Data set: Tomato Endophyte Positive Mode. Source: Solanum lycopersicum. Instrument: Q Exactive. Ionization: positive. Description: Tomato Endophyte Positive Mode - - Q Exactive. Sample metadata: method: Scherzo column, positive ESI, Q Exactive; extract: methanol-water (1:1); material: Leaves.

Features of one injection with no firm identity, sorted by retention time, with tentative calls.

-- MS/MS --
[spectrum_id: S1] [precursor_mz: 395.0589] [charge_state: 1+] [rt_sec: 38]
70.0859 ... 27
115.9953 ... 28
135.0445 ... 30
163.0392 ... 416 C9H7O3+
185.0213 ... 208 C9H6NaO3+
227.1431 ... 29
233.0268 ... 999 C6H10NaO8+
306.3217 ... 28
395.0583 ... 376 precursor
Annotation: [M+Na]+ of C15H16O11; a weak lead is 2-O-caffeoylglucaric acid, O=C(C=Cc1ccc(O)c(O)c1)OC(C(=O)O)C(O)C(O)C(O)C(=O)O or something close to it. Likely class: Organooxygen compounds. Estimated probability 0.53.
Ranked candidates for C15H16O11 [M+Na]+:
- 2-O-caffeoylglucaric acid, O=C(C=Cc1ccc(O)c(O)c1)OC(C(=O)O)C(O)C(O)C(O)C(=O)O, p=36%
- O=C(C=Cc1ccc(O)c(O)c1)OC(=O)C(O)C(O)C(O)C(O)C(=O)O, p=4%
- something else, p=60%

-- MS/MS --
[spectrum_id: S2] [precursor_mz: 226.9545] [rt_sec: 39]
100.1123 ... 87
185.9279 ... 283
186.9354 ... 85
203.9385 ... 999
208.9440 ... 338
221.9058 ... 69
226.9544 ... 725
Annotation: Likely inorganic or metal-containing ion. Estimated probability 0.80.

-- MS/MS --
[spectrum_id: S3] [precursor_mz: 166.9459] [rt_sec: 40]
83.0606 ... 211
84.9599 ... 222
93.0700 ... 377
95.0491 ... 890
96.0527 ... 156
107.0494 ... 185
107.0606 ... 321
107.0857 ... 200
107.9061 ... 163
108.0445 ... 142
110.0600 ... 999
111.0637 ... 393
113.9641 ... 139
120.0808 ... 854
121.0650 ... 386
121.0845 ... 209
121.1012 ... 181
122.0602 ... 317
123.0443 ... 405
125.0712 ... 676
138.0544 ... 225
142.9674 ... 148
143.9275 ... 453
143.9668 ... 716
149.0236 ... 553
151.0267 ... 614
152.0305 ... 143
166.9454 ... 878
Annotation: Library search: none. No formula scored well.

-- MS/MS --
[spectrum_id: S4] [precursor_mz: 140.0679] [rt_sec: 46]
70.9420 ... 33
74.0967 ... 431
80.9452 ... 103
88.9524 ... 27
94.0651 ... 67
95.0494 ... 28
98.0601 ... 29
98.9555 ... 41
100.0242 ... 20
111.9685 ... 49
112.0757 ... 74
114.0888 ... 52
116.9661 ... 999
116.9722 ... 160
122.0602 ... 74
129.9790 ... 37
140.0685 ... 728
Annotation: Likely inorganic or metal-containing ion. A better scan would help confirm this. Estimated probability 0.77.

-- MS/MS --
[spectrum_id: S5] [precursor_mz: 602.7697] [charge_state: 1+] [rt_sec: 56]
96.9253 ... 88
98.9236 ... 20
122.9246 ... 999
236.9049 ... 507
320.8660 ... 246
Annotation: Likely inorganic or metal-containing ion. Estimated probability 0.80.

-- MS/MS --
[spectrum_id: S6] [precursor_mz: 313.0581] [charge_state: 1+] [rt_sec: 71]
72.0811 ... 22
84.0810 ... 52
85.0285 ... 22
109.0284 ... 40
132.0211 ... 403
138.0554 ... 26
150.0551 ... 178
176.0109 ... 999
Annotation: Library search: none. Candidate ion formulas, none certain: C12H14N2O6P+ 0.24; C13H14ClN2O5+ 0.13. By mass alone: 84.0810 C5H10N+.

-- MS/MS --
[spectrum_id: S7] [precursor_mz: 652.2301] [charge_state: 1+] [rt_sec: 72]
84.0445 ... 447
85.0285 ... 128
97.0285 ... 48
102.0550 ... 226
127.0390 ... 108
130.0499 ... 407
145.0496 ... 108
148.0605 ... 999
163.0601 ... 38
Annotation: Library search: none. No formula scored well. By mass alone: 130.0499 C5H8NO3+, 127.0390 C6H7O3+, 102.0550 C4H8NO2+, 85.0285 C4H5O2+, 84.0445 C4H6NO+. Commonly read as 84.0445 (glutamate or glutamine fragment), though other structures fit.

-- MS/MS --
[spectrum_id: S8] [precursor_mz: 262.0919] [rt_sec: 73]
72.0811 ... 651 C4H10N+
81.0337 ... 323 C5H5O+
84.0445 ... 315 C4H6NO+
84.0809 ... 471 C5H10N+
85.0285 ... 236 C4H5O2+
87.0316 ... 241
87.0441 ... 225 C4H7O2+
97.0285 ... 602 C5H5O2+
98.0601 ... 271 C5H8NO+
112.0394 ... 168 C5H6NO2+
114.0551 ... 175 C5H8NO2+
118.0863 ... 319 C5H12NO2+
127.0391 ... 172 C6H7O3+
130.0500 ... 170 C5H8NO3+
130.0863 ... 294 C6H12NO2+
131.0577 ... 174
136.0759 ... 164 C8H10NO+
152.0707 ... 176 C8H10NO2+
156.0656 ... 229 C7H10NO3+
180.0657 ... 565 C9H10NO3+ (CH6O4 lost)
184.0606 ... 229 C8H10NO4+ (C2H6O3 lost)
198.1125 ... 321
216.0897 ... 191
216.1232 ... 999
226.0712 ... 535 C10H12NO5+ (2 H2O lost)
244.0816 ... 445 C10H14NO6+ (H2O lost)
244.1181 ... 825
262.0927 ... 322 precursor
Annotation: Ion formula C10H16NO7+; adduct and structure open. Estimated probability 0.94.

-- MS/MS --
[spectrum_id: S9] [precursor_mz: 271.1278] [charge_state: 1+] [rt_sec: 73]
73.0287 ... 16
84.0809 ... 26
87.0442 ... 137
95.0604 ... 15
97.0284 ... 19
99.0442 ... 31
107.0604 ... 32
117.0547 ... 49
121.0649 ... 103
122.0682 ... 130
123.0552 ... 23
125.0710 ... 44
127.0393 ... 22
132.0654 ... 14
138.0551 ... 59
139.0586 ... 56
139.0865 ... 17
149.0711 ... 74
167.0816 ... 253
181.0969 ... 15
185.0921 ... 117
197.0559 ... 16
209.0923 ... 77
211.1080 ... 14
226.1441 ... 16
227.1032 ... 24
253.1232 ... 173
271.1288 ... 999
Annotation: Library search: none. No formula scored well. Precursor loses C6H10O4 to 125.0710. By mass alone: 167.0816 C8H11N2O2+, 139.0865 C7H11N2O+, 138.0551 C7H8NO2+, 132.0654 C5H10NO3+, 127.0393 C6H7O3+, 125.0710 C6H9N2O+, 123.0552 C6H7N2O+, 121.0649 C8H9O+, 117.0547 C5H9O3+, 107.0604 C6H7N2+, 99.0442 C5H7O2+, 97.0284 C5H5O2+, 95.0604 C5H7N2+, 87.0442 C4H7O2+, 84.0809 C5H10N+, 73.0287 C3H5O2+.

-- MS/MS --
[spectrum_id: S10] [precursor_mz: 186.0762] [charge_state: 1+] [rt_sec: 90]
70.0655 ... 50 C4H8N+
72.9376 ... 31
74.0603 ... 26
80.0496 ... 44 C5H6N+
81.0337 ... 21
84.0446 ... 124 C4H6NO+
84.0809 ... 45 C5H10N+
85.0286 ... 104 C4H5O2+
90.9478 ... 24
94.0652 ... 78 C6H8N+ (C2H4O4 lost)
96.0445 ... 66 C5H6NO+ (C3H6O3 lost)
97.0286 ... 26
98.0602 ... 313 C5H8NO+ (C3H4O3 lost)
108.0443 ... 24
109.0286 ... 24
110.0601 ... 23
112.0758 ... 141 C6H10NO+ (C2H2O3 lost)
113.9640 ... 22
114.0551 ... 127 C5H8NO2+ (C3H4O2 lost)
126.0551 ... 999 C6H8NO2+ (C2H4O2 lost)
138.0551 ... 343 C7H8NO2+ (CH4O2 lost)
140.0707 ... 426 C7H10NO2+ (CH2O2 lost)
144.0657 ... 183 C6H10NO3+ (C2H2O lost)
144.9585 ... 46
158.0814 ... 53 C7H12NO3+ (CO lost)
163.0090 ... 24
168.0656 ... 90 C8H10NO3+ (H2O lost)
186.0763 ... 453 precursor
Annotation: Ion formula C8H12NO4+; adduct and structure open. A better scan would help confirm this. Estimated probability 0.98.

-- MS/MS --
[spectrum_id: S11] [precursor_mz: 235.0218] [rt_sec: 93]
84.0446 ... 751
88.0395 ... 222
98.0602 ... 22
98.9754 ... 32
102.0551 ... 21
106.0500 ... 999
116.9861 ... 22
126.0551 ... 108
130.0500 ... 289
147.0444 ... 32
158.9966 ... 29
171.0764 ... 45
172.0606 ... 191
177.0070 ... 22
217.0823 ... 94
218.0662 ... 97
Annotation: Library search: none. No formula scored well. By mass alone: 130.0500 C5H8NO3+, 106.0500 C3H8NO3+, 88.0395 C3H6NO2+, 84.0446 C4H6NO+. Commonly read as 84.0446 (glutamate or glutamine fragment), though other structures fit.

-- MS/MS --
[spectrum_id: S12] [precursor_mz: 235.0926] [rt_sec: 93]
84.0446 ... 722 C4H6NO+
88.0394 ... 199 C3H6NO2+
98.0602 ... 21
98.9753 ... 26
102.0551 ... 23
106.0500 ... 999 C3H8NO3+
116.9860 ... 28
126.0551 ... 100 C6H8NO2+
130.0500 ... 285 C5H8NO3+ from *C(=O)CCC(N)C(=O)O
147.0443 ... 29
158.9967 ... 30
171.0762 ... 41 C7H11N2O3+ (CH2O2 + H2O lost)
172.0606 ... 192 C7H10NO4+ (CH5NO2 lost)
177.0071 ... 28
217.0822 ... 97 C8H13N2O5+ (H2O lost)
218.0662 ... 87 C8H12NO6+ (NH3 lost)
235.0925 ... 97 precursor
Annotation: [M+H]+ of C8H14N2O6, probably NC(CCC(=O)NC(CO)C(=O)O)C(=O)O. Estimated probability 0.75.
Ranked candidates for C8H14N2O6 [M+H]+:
- NC(CCC(=O)NC(CO)C(=O)O)C(=O)O, p=75%
- something else, p=25%

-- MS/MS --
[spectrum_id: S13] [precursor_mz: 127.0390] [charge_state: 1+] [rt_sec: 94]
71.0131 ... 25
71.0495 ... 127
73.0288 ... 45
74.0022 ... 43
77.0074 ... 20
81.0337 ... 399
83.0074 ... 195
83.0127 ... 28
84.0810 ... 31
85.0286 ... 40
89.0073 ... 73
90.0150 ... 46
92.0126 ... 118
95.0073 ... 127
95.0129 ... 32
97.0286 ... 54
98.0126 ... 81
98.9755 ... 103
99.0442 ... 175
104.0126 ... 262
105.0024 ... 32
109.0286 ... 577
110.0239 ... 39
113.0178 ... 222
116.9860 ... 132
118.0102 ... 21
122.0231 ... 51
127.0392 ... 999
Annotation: Ion formula C6H7O3+; adduct and structure open.

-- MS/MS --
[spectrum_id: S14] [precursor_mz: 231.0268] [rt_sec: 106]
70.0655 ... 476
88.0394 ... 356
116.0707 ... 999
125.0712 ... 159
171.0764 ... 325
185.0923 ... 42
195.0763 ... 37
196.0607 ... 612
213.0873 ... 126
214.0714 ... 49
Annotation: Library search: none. No formula scored well. By mass alone: 88.0394 C3H6NO2+, 70.0655 C4H8N+. Commonly read as 70.0655 (proline immonium), though other structures fit.

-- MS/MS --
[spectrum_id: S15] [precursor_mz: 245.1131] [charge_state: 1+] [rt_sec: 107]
70.0655 ... 48 C4H8N+
74.0240 ... 145 C2H4NO2+
84.0446 ... 999 C4H6NO+
88.0758 ... 187 C4H10NO+
98.0601 ... 24
102.0549 ... 23
113.0345 ... 30
116.0707 ... 762 C5H10NO2+
124.0758 ... 55 C7H10NO+
130.0500 ... 830 C5H8NO3+
136.0759 ... 36
154.0865 ... 48 C8H12NO2+ (C2H5NO3 lost)
182.0814 ... 331 C9H12NO3+ (CH5NO2 lost)
228.0870 ... 118 C10H14NO5+ (NH3 lost)
245.1133 ... 305 precursor
Annotation: Likely formula C10H16N2O5 ([M+H]+, ion C10H17N2O5+). Likely class: Carboxylic acids and derivatives. Estimated probability 0.72.

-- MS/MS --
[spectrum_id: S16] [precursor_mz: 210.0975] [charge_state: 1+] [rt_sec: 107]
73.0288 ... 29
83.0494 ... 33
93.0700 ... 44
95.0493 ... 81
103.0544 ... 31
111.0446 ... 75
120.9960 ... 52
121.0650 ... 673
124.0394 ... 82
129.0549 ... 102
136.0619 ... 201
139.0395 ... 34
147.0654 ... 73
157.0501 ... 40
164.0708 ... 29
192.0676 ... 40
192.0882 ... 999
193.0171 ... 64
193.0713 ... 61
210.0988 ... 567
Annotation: Best ion formula, uncertain: C7H16NO6+. This ion alone may not settle the call.

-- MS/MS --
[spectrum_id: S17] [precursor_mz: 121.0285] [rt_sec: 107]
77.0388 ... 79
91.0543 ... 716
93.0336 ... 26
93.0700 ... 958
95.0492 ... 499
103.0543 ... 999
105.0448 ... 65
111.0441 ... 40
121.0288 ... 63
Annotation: Ion formula C7H5O2+; adduct and structure open. Much of the strong signal is not assigned to this ion.

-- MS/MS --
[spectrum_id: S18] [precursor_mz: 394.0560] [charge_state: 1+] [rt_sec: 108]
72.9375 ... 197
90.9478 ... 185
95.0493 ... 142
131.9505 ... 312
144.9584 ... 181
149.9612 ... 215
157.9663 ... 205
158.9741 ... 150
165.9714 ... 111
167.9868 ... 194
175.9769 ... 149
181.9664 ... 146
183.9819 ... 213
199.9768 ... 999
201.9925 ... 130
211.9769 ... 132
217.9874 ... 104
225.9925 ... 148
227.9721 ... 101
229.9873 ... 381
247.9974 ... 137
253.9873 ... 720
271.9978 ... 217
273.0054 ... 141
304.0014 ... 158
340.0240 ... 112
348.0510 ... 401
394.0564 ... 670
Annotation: Likely inorganic or metal-containing ion. Estimated probability 0.80.

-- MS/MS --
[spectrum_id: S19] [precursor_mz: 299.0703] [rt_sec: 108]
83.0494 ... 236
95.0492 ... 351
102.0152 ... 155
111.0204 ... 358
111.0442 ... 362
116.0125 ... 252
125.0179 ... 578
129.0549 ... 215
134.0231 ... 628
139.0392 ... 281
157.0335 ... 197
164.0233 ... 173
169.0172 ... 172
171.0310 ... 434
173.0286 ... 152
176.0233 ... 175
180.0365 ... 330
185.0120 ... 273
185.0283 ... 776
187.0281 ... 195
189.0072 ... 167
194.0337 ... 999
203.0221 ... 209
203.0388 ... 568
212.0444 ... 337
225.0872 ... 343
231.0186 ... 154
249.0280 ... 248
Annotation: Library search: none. No formula scored well. By mass alone: 139.0392 C7H7O3+, 129.0549 C6H9O3+, 111.0442 C6H7O2+, 95.0492 C6H7O+, 83.0494 C5H7O+.
